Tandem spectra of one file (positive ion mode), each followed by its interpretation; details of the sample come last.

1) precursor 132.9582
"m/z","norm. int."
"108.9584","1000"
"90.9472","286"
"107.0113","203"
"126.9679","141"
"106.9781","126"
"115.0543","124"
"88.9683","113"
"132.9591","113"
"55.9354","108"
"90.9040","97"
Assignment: Reads as inorganic or metal-containing ion. Estimated probability 0.65. Eluted at 1.4 min.

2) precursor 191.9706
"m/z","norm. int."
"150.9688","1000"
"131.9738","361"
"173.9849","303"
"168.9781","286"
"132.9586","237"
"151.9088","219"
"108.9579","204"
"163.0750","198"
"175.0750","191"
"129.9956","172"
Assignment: Unassigned. Eluted at 1.4 min.

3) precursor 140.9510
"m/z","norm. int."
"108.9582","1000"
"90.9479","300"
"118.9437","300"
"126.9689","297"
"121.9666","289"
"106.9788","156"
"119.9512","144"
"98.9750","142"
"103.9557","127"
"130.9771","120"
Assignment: Reads as inorganic or metal-containing ion. Estimated probability 0.80. Eluted at 1.4 min.

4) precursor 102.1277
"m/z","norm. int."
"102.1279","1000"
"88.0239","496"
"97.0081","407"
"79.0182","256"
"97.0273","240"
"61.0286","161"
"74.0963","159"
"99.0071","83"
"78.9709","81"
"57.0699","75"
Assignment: Ion formula probably C6H16N+. This spectrum alone may not be enough to confirm it. Some main peaks are unassigned, so the spectrum may be mixed. Eluted at 1.5 min.

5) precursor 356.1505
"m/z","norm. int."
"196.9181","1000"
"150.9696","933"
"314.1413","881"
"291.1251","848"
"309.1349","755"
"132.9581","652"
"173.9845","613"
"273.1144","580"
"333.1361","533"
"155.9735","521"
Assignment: Reads as iron adduct ion (FeC16H30NO4+). Estimated probability 0.85. Eluted at 1.5 min.

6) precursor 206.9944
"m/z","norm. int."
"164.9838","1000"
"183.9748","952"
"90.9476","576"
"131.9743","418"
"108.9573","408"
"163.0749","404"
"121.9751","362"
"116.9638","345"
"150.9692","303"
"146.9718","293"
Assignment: Reads as inorganic or metal-containing ion. Estimated probability 0.80. Eluted at 1.5 min.

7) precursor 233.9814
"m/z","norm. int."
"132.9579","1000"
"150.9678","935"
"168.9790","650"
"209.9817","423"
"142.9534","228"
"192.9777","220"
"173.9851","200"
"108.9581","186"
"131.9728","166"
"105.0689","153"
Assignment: Reads as inorganic or metal-containing ion. Estimated probability 0.80. Eluted at 1.5 min.

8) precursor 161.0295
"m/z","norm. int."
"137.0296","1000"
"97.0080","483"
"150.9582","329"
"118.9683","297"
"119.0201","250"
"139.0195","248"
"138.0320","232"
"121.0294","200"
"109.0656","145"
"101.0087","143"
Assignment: Precursor loses C2H2O to 119.0201, C2H4O2 to 101.0087. Eluted at 1.6 min.

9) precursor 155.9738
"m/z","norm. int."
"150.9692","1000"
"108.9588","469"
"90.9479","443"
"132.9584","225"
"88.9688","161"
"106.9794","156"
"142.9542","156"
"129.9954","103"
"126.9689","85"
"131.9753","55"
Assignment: Reads as inorganic or metal-containing ion. Estimated probability 0.80. Eluted at 1.6 min.

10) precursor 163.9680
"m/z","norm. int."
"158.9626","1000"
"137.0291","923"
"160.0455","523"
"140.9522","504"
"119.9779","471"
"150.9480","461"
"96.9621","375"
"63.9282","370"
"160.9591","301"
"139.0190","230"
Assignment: Precursor loses CO2 to 119.9779. Eluted at 1.6 min.

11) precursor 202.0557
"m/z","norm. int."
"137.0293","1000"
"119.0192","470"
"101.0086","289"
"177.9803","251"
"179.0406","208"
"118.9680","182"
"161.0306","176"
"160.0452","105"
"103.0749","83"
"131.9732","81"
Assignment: Precursor loses C2H2O to 160.0452. Eluted at 1.6 min.

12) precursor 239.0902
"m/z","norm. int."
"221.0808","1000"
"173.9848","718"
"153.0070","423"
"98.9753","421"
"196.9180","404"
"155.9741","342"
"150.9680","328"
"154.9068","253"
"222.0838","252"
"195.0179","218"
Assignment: Precursor loses H2O to 221.0808. Eluted at 1.6 min.

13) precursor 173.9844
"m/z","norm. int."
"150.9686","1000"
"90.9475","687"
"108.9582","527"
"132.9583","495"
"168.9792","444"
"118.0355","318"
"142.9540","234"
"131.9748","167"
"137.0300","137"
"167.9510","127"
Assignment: Reads as inorganic or metal-containing ion. Estimated probability 0.80. Eluted at 1.7 min.

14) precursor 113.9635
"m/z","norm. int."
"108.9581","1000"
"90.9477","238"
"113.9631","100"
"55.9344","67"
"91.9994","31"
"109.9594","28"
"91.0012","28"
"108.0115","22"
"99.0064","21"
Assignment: Reads as inorganic or metal-containing ion. Estimated probability 0.80. Eluted at 1.7 min.

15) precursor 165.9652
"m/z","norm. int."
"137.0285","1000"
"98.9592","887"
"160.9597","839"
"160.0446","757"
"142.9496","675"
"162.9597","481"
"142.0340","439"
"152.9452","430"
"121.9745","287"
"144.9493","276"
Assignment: Not annotated. Eluted at 1.7 min.

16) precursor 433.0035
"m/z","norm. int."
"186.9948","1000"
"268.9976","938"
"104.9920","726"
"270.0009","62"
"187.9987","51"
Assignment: Reads as salt cluster ion (C10H15O10Na6+). Estimated probability 0.83. Eluted at 1.8 min.

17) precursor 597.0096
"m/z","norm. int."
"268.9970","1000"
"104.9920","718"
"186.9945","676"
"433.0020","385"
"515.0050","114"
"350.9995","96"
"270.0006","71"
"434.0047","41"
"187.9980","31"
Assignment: Reads as salt cluster ion (C14H21O14Na8+). Estimated probability 0.85. Eluted at 1.8 min.

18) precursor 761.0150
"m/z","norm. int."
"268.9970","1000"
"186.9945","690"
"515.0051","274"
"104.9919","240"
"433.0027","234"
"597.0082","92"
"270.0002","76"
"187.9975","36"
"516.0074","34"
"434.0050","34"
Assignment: Reads as salt cluster ion (C18H27O18Na10+). Estimated probability 0.63. Eluted at 1.8 min.

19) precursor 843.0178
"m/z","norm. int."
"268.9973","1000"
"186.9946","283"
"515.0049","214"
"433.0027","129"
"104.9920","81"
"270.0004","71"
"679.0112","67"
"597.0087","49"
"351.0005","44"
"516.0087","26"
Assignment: Reads as salt cluster ion (C20H30O20Na11+). Estimated probability 0.83. Eluted at 1.8 min.

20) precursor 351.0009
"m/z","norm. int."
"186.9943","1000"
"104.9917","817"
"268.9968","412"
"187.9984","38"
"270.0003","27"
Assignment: Reads as salt cluster ion (C8H12O8Na5+). Estimated probability 0.97. Eluted at 1.9 min.

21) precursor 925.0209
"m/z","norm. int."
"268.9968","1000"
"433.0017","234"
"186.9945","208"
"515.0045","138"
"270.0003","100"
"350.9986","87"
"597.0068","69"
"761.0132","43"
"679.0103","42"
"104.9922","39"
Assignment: Reads as salt cluster ion (C22H33O22Na12+). Estimated probability 0.71. Eluted at 1.9 min.

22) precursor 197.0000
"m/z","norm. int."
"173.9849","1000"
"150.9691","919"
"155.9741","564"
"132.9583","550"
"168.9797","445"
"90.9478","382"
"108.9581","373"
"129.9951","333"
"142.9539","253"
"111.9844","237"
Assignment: Reads as inorganic or metal-containing ion. Estimated probability 0.80. Eluted at 2.0 min.

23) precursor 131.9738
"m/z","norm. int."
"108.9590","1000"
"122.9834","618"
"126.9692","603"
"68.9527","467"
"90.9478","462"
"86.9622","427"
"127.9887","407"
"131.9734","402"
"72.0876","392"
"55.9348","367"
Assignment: Reads as inorganic or metal-containing ion. Estimated probability 0.65. Eluted at 2.0 min.

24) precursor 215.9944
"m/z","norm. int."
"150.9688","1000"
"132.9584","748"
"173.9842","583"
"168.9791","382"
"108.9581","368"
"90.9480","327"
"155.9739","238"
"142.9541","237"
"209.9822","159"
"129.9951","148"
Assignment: Reads as inorganic or metal-containing ion. Estimated probability 0.80. Eluted at 2.0 min.

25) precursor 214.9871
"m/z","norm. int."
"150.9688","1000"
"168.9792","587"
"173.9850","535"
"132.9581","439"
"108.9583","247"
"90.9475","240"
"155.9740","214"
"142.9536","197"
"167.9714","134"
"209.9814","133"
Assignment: Reads as inorganic or metal-containing ion. Estimated probability 0.80. Eluted at 2.0 min.

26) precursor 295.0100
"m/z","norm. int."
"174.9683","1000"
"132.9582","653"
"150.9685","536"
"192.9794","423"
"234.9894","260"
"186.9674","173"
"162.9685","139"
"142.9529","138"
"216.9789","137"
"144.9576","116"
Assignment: Reads as inorganic or metal-containing ion. Estimated probability 0.80. Eluted at 2.1 min.

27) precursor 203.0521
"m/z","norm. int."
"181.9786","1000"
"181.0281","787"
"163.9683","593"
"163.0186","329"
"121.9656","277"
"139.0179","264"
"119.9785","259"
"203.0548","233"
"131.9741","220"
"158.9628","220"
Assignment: No confident match or formula. Eluted at 2.1 min.

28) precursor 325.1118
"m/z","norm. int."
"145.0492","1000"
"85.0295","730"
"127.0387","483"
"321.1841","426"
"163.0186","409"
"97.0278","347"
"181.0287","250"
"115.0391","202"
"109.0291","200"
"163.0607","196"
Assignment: Ion formula C12H21O10+; adduct and structure open. Eluted at 2.1 min.

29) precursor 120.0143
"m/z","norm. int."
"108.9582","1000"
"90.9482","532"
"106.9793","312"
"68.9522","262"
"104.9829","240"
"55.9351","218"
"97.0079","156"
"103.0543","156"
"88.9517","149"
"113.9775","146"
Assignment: Reads as inorganic or metal-containing ion. Estimated probability 0.65. Eluted at 2.2 min.

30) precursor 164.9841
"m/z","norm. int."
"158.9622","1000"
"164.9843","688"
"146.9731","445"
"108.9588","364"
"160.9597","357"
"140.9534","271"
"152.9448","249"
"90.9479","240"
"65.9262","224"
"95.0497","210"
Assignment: Reads as inorganic or metal-containing ion. Estimated probability 0.65. Eluted at 2.2 min.

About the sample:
Organism: Stereospermum acuminatissimum
Study design: Dereplication of iridoid-type compounds in an extract of Stereospermum acuminatissimum using GNPS molecular networking.
Project: extraction of irridoids from stereospermum genus.
Keywords: iridoids
